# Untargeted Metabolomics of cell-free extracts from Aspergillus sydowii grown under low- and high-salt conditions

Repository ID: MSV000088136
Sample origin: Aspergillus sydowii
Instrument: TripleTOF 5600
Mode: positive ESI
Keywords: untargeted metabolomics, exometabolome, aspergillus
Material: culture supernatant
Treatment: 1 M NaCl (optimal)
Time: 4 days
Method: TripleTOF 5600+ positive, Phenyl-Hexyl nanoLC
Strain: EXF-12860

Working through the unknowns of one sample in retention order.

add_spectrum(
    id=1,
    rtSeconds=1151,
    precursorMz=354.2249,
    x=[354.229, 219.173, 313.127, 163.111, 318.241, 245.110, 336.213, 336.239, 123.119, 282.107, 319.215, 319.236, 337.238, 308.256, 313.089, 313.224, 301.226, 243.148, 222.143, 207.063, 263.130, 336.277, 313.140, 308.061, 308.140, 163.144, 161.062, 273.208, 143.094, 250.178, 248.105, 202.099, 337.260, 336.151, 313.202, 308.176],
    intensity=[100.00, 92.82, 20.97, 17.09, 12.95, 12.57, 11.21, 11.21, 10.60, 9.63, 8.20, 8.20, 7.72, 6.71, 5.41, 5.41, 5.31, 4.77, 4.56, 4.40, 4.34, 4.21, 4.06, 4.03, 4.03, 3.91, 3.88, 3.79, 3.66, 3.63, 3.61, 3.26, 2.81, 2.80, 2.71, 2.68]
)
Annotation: Precursor loses H2O to 336.213. Candidate ion formulas, none certain: C19H32NO5+ (39% of fragment height).

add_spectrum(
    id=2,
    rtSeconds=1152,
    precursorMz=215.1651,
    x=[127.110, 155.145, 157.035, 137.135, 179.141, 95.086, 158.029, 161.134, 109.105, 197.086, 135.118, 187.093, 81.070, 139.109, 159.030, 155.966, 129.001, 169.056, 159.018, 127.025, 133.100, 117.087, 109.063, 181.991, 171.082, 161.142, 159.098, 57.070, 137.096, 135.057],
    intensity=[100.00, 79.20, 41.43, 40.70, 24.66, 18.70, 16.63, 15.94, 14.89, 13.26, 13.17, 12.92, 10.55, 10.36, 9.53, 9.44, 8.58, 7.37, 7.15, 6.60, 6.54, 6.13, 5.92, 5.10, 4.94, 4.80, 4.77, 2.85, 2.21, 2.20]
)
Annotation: Ion C12H23O3+, likely [M+H]+ of C12H22O3; structure open.

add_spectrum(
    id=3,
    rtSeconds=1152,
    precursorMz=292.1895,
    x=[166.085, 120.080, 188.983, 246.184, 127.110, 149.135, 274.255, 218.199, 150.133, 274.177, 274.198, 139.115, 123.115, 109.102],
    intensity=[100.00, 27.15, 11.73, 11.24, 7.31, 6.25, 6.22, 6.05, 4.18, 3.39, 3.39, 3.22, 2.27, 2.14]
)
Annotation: Ion C17H26NO3+, likely [M+H]+ of C17H25NO3; structure open. Likely class: Carboxylic acids and derivatives. A better scan would help confirm this.
Structure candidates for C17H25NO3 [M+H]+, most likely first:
- Phe-C8:0, CCCCCCCC(=O)NC(Cc1ccccc1)C(=O)O 0.17
- other 0.83
Peaks:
- 246.184 C16H24NO+ (loss of CH2O2)
- 166.085 C9H12NO2+ (loss of C8H14O)
- 120.080 C8H10N+ (loss of C9H16O3)

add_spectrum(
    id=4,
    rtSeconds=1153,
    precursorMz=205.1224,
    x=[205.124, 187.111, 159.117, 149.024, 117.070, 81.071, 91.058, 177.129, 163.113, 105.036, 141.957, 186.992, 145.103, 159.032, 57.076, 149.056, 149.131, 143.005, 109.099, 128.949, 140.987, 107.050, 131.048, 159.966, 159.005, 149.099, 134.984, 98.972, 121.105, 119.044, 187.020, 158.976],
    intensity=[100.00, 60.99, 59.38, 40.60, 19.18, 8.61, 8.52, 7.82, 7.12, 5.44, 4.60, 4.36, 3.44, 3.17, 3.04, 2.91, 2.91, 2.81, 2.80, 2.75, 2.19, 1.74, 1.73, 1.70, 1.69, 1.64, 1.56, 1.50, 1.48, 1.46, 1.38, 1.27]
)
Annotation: Ion C13H17O2+, likely [M+H]+ of C13H16O2; structure open.
Structure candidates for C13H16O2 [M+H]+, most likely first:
- 4,5a,6,9,9a,9b-hexahydro-1H-dibenzofuran-4a-carbaldehyde, O=CC12CC=CCC1C1CC=CCC1O2 0.09
- 4,4a,5a,6,9,9b-hexahydro-1H-dibenzofuran-9a-carbaldehyde, O=CC12CC=CCC1OC1CC=CCC12 0.04
- other 0.87
Peaks:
- 205.124 C13H17O2+ precursor
- 187.111 C13H15O+ (loss of H2O)
- 177.129 C12H17O+ (loss of CO)
- 163.113 C11H15O+ (loss of C2H2O)
- 159.117 C12H15+ (loss of CH2O2)
- 145.103 C11H13+ (loss of C2H4O2)
- 117.070 C9H9+ (loss of C4H8O2)
- 81.071 C6H9+ (loss of C7H8O2)

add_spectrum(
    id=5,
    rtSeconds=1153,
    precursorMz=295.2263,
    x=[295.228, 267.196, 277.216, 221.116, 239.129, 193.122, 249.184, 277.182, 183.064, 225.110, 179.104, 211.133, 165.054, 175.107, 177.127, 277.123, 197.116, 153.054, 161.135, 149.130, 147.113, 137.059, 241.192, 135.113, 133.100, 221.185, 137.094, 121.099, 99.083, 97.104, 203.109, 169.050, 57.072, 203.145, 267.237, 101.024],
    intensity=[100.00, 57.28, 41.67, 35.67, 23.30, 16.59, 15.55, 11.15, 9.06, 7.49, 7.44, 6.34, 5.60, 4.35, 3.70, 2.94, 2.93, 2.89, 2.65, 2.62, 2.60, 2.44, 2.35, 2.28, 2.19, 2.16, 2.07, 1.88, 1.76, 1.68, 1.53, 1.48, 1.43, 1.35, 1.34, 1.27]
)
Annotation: Ion C18H31O3+, likely [M+H]+ of C18H30O3; structure open.
Peaks:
- 295.228 C18H31O3+ precursor
- 277.216 C18H29O2+ (loss of H2O)
- 267.196 C16H27O3+ (loss of C2H4)
- 249.184 C16H25O2+ (loss of C2H6O)
- 211.133 C12H19O3+ (loss of C6H12)
- 197.116 C11H17O3+ (loss of C7H14)
- 193.122 C12H17O2+ (loss of C6H14O)
- 177.127 C12H17O+ (loss of C6H14O2)
- 153.054 C8H9O3+ (loss of C10H22)
- 137.059 C8H9O2+ (loss of C10H22O)

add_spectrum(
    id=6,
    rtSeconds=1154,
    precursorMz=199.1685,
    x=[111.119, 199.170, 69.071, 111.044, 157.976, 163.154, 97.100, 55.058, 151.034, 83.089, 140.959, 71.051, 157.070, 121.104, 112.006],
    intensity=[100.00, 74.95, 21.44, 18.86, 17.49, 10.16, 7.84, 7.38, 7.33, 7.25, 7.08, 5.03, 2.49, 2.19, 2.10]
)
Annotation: The ion is C12H23O2+. A better scan would help confirm this.

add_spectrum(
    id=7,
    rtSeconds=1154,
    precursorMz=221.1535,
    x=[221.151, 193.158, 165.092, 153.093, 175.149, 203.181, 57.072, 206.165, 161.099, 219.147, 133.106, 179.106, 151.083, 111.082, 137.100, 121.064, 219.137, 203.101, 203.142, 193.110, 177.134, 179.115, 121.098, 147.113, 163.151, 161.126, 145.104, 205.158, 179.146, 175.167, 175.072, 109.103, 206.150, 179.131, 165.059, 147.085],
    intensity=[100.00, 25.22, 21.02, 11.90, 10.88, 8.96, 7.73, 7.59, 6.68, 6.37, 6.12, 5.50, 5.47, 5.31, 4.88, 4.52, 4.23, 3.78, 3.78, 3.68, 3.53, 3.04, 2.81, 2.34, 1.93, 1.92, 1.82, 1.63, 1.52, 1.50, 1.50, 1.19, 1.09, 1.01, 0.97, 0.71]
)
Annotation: Precursor loses CO to 193.158, CH2O2 to 175.149, C4H8 to 165.092, C5H8 to 153.093. Candidate ion formulas, none certain: C14H21O2+ (51% of fragment height). If C14H21O2+: fragments: 203.142 C14H19O+, 193.158 C13H21O+, 179.106 C11H15O2+, 175.149 C13H19+, 165.092 C10H13O2+, 153.093 C9H13O2+, 121.064 C8H9O+, 111.082 C7H11O+.

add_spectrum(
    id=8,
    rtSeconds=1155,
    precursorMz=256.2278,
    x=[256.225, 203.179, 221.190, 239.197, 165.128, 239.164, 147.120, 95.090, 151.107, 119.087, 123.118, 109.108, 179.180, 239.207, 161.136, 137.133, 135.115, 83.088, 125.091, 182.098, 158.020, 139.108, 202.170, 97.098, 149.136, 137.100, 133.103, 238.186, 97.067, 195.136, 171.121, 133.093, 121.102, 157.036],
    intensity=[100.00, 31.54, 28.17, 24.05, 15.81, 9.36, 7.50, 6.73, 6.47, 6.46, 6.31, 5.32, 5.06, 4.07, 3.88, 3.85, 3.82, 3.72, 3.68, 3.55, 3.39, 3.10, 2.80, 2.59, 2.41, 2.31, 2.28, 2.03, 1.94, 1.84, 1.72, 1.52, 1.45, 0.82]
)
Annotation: Tentative composition C15H30NO2+.

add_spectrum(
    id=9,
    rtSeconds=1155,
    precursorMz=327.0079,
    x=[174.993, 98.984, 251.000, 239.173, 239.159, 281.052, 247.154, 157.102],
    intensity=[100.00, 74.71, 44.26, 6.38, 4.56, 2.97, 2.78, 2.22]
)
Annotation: Tentative composition C9H19Cl3O4P+.
Structure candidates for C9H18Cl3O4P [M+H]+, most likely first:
- Tris(2-chloropropyl) phosphate, CC(Cl)COP(=O)(OCC(C)Cl)OCC(C)Cl 0.38
- Tris(1-chloro-2-propyl)phosphate, CC(CCl)OP(=O)(OC(C)CCl)OC(C)CCl 0.17
- bis(1-chloropropan-2-yl) 2-chloropropyl phosphate, CC(Cl)COP(=O)(OC(C)CCl)OC(C)CCl 0.06
- 1-chloropropan-2-yl bis(2-chloropropyl) phosphate, CC(Cl)COP(=O)(OCC(C)Cl)OC(C)CCl 0.04
- Tris(3-chloropropyl) phosphate, O=P(OCCCCl)(OCCCCl)OCCCCl 0.04
- other 0.31

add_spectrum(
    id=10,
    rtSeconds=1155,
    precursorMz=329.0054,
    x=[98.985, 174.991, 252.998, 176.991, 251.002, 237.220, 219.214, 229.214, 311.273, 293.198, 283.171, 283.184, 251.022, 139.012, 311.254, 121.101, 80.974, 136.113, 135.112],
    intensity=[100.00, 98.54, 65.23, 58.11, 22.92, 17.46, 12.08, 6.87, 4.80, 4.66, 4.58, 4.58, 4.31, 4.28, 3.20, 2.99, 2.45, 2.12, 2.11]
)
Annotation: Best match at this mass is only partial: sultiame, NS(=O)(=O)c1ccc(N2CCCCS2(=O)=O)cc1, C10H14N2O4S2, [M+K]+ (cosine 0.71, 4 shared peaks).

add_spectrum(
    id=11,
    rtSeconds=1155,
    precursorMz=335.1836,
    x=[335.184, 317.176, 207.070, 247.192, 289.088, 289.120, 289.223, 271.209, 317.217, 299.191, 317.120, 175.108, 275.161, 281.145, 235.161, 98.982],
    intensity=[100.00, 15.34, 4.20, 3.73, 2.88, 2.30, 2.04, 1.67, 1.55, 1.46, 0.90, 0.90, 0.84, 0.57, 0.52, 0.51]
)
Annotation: Ion C17H28NaO5+, likely [M+Na]+ of C17H28O5; structure open. Another ion of the same compound would help confirm this.
Peaks:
- 335.184 C17H28NaO5+ precursor
- 317.176 C17H26NaO4+ (loss of H2O)
- 275.161 C15H24NaO3+ (loss of C2H4O2)
- 247.192 C13H27O4+ (loss of C4HNaO)
- 175.108 C10H16NaO+ (loss of C7H12O4)

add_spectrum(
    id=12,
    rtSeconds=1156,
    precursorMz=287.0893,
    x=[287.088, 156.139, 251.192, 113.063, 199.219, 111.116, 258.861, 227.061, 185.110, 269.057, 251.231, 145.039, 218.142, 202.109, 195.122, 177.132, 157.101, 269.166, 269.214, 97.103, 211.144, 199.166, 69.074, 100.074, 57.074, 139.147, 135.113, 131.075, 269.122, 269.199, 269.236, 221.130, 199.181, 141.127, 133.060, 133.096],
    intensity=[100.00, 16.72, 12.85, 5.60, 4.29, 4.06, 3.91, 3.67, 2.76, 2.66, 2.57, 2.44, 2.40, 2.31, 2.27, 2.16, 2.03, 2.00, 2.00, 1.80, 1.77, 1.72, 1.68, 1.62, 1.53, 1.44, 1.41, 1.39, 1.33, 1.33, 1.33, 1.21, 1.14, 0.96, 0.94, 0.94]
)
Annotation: Fragments with one fitting formula: 133.096 C5H13N2O2+.

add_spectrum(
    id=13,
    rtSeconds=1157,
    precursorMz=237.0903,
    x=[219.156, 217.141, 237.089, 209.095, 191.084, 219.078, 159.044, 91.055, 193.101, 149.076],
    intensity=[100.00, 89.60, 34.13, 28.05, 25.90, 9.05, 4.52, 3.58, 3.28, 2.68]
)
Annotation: Precursor loses CO to 209.095, CH2O2 to 191.084.

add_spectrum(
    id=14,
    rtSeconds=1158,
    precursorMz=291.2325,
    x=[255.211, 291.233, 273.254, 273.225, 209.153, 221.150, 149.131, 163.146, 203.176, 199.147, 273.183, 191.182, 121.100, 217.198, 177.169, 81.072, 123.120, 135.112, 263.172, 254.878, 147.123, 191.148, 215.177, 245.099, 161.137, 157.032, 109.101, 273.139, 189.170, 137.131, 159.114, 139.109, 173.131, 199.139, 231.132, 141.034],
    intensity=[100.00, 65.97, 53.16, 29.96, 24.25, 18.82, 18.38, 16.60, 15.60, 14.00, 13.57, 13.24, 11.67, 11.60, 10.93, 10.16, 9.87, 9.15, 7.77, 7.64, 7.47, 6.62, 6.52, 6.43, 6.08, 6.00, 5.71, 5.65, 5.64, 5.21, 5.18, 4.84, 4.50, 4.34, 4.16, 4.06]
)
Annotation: The ion is C19H31O2+.

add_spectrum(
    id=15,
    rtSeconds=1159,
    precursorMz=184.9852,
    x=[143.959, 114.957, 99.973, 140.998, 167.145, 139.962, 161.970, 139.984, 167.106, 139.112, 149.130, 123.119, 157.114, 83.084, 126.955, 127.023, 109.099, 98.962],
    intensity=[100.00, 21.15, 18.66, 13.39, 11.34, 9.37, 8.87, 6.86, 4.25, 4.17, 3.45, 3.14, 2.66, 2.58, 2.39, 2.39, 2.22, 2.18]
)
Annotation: Reads as inorganic or metal-containing ion.

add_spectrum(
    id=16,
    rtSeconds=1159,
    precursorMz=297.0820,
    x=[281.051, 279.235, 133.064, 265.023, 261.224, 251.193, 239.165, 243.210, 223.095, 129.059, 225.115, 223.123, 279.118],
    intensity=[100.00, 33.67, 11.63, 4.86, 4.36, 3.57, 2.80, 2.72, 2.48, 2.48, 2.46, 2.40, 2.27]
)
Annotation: Reads as siloxane background ion.
